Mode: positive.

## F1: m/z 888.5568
(888.560,0.039) (precursor),(852.537,0.027),(184.074,1.000) (C5H15NO4P+),(125.000,0.219) (C2H6O4P+),(104.107,0.035),(98.985,0.032),(86.097,0.323) (C5H12N+),(71.074,0.035)
Identity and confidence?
Ion formula probably C46H83NO13P+. Another ion of the same compound would help confirm this. Retention 195 s.

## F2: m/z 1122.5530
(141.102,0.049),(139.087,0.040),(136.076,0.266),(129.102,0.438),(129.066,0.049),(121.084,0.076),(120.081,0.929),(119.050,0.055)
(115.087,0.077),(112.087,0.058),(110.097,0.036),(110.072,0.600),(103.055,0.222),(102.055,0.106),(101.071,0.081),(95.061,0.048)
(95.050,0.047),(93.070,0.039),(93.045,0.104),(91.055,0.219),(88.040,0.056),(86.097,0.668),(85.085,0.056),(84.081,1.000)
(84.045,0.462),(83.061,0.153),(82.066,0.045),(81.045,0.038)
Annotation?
Low-mass fragments fit 120.081 C8H10N+, 115.087 C5H11N2O+, 112.087 C5H10N3+, 110.072 C5H8N3+, 103.055 C8H7+, 102.055 C4H8NO2+, 101.071 C4H9N2O+, 93.045 C5H5N2+, 91.055 C7H7+, 88.040 C3H6NO2+, 86.097 C5H12N+, 84.081 C5H10N+, 84.045 C4H6NO+, 83.061 C4H7N2+. Commonly read as 120.081 (phenylalanine immonium), 110.072 (histidine immonium), 91.055 (benzyl or tropylium), though other structures fit. Retention 148 s.

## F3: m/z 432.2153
(400.122,0.252),(303.173,0.816),(286.147,0.843) (C14H24NO3S+),(222.114,0.193) (C12H16NO3+),(221.111,0.255) (C12H17N2S+),(200.147,0.261) (C11H22NS+),(183.120,0.441) (C11H19S+),(162.022,0.726)
(157.104,0.332) (C9H17S+),(130.050,0.850) (C5H8NO3+),(123.117,0.302) (C9H15+),(116.017,0.267) (C4H6NOS+),(112.039,0.256) (C5H6NO2+),(107.086,0.224) (C8H11+),(99.027,0.350) (C5H7S+),(95.086,0.204) (C7H11+)
(93.070,0.219) (C7H9+),(84.045,0.675) (C4H6NO+),(83.086,0.416) (C6H11+),(81.070,0.468) (C6H9+),(79.055,0.253) (C6H7+),(76.022,0.196) (C2H6NS+),(73.011,0.204) (C3H5S+),(69.071,1.000) (C5H9+)
(67.055,0.236) (C5H7+),(57.071,0.206) (C4H9+),(55.055,0.237) (C4H7+),(55.019,0.216) (C3H3O+)
Identity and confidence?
[M+H]+ of C19H33N3O6S; a weak lead is C=C(CCCCCC)CSCC(NC(=O)CCC(N)C(=O)O)C(=O)NCC(=O)O or something close to it. Likely class: Carboxylic acids and derivatives. Retention 153 s.
Possible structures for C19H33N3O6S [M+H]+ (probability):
  C=C(CCCCCC)CSCC(NC(=O)CCC(N)C(=O)O)C(=O)NCC(=O)O: 0.24
  CCCCCCC=CCSCC(NC(=O)CCC(N)C(=O)O)C(=O)NCC(=O)O (in silico): 0.11
  something else: 0.65

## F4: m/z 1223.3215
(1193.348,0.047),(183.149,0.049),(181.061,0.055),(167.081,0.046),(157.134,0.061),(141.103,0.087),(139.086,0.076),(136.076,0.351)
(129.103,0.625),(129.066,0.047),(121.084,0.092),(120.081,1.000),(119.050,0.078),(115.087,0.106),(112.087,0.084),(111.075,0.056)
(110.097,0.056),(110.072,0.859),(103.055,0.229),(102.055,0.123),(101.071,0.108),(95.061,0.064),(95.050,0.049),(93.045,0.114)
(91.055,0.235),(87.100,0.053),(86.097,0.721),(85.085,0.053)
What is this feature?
Low-mass fragments fit 120.081 C8H10N+, 115.087 C5H11N2O+, 112.087 C5H10N3+, 110.097 C7H12N+, 110.072 C5H8N3+, 103.055 C8H7+, 102.055 C4H8NO2+, 101.071 C4H9N2O+, 95.061 C5H7N2+, 93.045 C5H5N2+, 91.055 C7H7+, 86.097 C5H12N+. Commonly read as 120.081 (phenylalanine immonium), 110.072 (histidine immonium), 91.055 (benzyl or tropylium), though other structures fit. Retention 358 s.

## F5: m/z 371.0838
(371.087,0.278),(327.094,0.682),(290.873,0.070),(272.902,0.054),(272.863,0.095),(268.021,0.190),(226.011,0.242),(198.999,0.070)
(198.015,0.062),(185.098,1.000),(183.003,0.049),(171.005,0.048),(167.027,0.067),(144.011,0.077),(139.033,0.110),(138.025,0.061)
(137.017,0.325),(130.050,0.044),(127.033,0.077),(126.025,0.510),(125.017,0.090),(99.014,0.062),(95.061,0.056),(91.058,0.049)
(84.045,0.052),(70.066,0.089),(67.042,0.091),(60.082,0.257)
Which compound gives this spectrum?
Low-mass fragments fit 95.061 C5H7N2+, 84.045 C4H6NO+, 70.066 C4H8N+, 60.082 C3H10N+. Retention 34 s.

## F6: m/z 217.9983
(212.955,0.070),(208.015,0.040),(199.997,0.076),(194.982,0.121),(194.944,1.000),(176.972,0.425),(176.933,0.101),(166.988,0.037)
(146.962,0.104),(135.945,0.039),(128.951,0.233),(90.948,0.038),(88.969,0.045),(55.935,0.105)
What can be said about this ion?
Reads as inorganic or metal-containing ion. Retention 450 s.

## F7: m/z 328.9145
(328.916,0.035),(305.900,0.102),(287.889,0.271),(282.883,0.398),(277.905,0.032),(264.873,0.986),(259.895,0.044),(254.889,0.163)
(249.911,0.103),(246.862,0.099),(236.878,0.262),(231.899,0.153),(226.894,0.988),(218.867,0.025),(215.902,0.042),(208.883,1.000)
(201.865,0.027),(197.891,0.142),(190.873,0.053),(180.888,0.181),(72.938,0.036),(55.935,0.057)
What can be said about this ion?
Reads as inorganic or metal-containing ion. Retention 360 s.

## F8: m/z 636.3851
(184.074,1.000) (C5H15NO4P+),(125.000,0.210) (C2H6O4P+),(104.107,0.022),(98.985,0.030),(86.097,0.325) (C5H12N+),(71.074,0.030),(60.082,0.059) (C3H10N+)
Which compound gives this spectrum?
Ion formula probably C31H59NO10P+. Retention 183 s.

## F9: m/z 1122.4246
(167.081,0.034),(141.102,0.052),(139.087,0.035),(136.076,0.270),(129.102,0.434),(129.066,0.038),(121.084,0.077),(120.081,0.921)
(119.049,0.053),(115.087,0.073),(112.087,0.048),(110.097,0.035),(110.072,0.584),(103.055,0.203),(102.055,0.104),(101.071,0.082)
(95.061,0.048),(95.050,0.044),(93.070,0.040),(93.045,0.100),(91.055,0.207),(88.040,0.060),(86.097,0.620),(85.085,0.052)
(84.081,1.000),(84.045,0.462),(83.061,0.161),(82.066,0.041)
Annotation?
Low-mass fragments fit 120.081 C8H10N+, 115.087 C5H11N2O+, 110.072 C5H8N3+, 103.055 C8H7+, 102.055 C4H8NO2+, 101.071 C4H9N2O+, 93.045 C5H5N2+, 91.055 C7H7+, 88.040 C3H6NO2+, 86.097 C5H12N+, 84.081 C5H10N+, 84.045 C4H6NO+, 83.061 C4H7N2+. Commonly read as 120.081 (phenylalanine immonium), 110.072 (histidine immonium), 91.055 (benzyl or tropylium), though other structures fit. Retention 148 s.

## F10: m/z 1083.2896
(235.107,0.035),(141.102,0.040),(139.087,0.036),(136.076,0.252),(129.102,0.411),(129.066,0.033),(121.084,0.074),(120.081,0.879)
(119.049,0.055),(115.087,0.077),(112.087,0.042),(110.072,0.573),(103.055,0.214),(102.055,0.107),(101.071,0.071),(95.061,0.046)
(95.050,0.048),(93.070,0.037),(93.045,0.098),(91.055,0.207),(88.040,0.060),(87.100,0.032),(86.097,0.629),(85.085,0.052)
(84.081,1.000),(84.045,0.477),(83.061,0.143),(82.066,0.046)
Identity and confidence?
Low-mass fragments fit 120.081 C8H10N+, 115.087 C5H11N2O+, 110.072 C5H8N3+, 103.055 C8H7+, 102.055 C4H8NO2+, 101.071 C4H9N2O+, 93.045 C5H5N2+, 91.055 C7H7+, 88.040 C3H6NO2+, 86.097 C5H12N+, 84.081 C5H10N+, 84.045 C4H6NO+, 83.061 C4H7N2+. Commonly read as 120.081 (phenylalanine immonium), 110.072 (histidine immonium), 91.055 (benzyl or tropylium), though other structures fit. Retention 147 s.

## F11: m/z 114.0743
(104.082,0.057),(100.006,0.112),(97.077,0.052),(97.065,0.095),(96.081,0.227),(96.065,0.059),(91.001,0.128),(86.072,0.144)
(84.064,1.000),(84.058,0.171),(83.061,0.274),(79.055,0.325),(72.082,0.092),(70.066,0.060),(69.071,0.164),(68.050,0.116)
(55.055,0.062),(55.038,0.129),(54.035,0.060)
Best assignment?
Ion formula probably C5H9N2O+. What was isolated is the M+1 isotope of that ion. Retention 233 s.

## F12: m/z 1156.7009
(982.896,0.070),(535.895,0.069),(337.158,0.052) (C18H26O4P+),(213.088,0.063) (C9H13N2O4+),(184.074,0.086) (C5H15NO4P+),(167.081,0.065),(152.143,0.049) (C10H18N+),(141.102,0.070) (C7H13N2O+)
(138.055,0.128) (C7H8NO2+),(136.076,0.274) (C8H10NO+),(129.103,0.532) (C6H13N2O+),(126.055,0.085) (C6H8NO2+),(120.081,0.787) (C8H10N+),(115.087,0.102) (C5H11N2O+),(113.071,0.048) (C5H9N2O+),(110.072,0.729) (C5H8N3+)
(103.055,0.205) (C8H7+),(102.055,0.118) (C4H8NO2+),(101.071,0.063) (C4H9N2O+),(93.045,0.071) (C5H5N2+),(91.055,0.171) (C7H7+),(88.040,0.066) (C3H6NO2+),(86.097,0.744) (C5H12N+),(85.085,0.057)
(85.029,0.054) (C4H5O2+),(84.081,1.000) (C5H10N+),(84.045,0.388) (C4H6NO+),(83.061,0.164) (C4H7N2+)
What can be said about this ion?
Tentatively the lipid LPC 18:1;O3 (C26H52NO10P, [2M+NH4]+). Another ion of the same compound would help confirm this. Retention 166 s.

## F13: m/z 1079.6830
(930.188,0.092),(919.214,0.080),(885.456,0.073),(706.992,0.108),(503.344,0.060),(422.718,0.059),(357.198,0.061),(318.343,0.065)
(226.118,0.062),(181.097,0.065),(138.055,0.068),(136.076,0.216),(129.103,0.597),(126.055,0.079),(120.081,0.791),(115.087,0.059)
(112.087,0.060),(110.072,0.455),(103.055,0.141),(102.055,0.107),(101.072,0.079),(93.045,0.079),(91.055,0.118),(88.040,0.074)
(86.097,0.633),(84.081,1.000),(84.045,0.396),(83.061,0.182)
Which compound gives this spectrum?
Low-mass fragments fit 120.081 C8H10N+, 115.087 C5H11N2O+, 112.087 C5H10N3+, 110.072 C5H8N3+, 103.055 C8H7+, 102.055 C4H8NO2+, 101.072 C4H9N2O+, 93.045 C5H5N2+, 91.055 C7H7+, 88.040 C3H6NO2+, 86.097 C5H12N+, 84.081 C5H10N+, 84.045 C4H6NO+, 83.061 C4H7N2+. Commonly read as 120.081 (phenylalanine immonium), 110.072 (histidine immonium), 86.097 (leucine or isoleucine immonium), though other structures fit. Retention 362 s.

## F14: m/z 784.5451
(403.285,0.040) (C25H39O4+),(375.254,0.022),(185.077,0.036),(184.074,1.000) (C5H15NO4P+),(146.982,0.048),(131.086,0.022),(125.000,0.215) (C2H6O4P+),(117.070,0.021)
(105.070,0.024),(104.107,0.032),(98.985,0.039),(95.086,0.044) (C7H11+),(93.070,0.041) (C7H9+),(91.055,0.045) (C7H7+),(86.097,0.347) (C5H12N+),(83.086,0.022)
(81.071,0.059) (C6H9+),(79.055,0.044) (C6H7+),(71.086,0.031),(71.074,0.042),(69.071,0.035),(67.055,0.062) (C5H7+),(60.082,0.063) (C3H10N+),(57.071,0.036)
(55.055,0.025)
Best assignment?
Ion formula probably C43H79NO9P+. Retention 210 s.

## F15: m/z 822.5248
(663.498,0.035),(185.077,0.027),(184.074,1.000),(131.086,0.021),(125.000,0.218),(117.070,0.020),(105.070,0.028),(104.107,0.028)
(98.985,0.043),(95.086,0.033),(93.070,0.030),(91.055,0.051) (C7H7+),(86.097,0.338) (C5H12N+),(81.071,0.043) (C6H9+),(79.055,0.040) (C6H7+),(71.074,0.040)
(69.071,0.027),(67.055,0.050) (C5H7+),(60.082,0.062) (C3H10N+)
Identity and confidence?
Ion formula probably C43H78NNaO10P+. Likely class: Glycerophospholipids. Another ion of the same compound would help confirm this. Retention 201 s.

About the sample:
Organism or sample type: Mus musculus
MS platform: Q Exactive Plus
Treatment: influenza A virus infection
Extract: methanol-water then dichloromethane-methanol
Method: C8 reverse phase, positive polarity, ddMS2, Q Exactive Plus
Latitude and longitude as deposited: 35.19 N, 97.44 W
Health: influenza
Material: lung tissue
Data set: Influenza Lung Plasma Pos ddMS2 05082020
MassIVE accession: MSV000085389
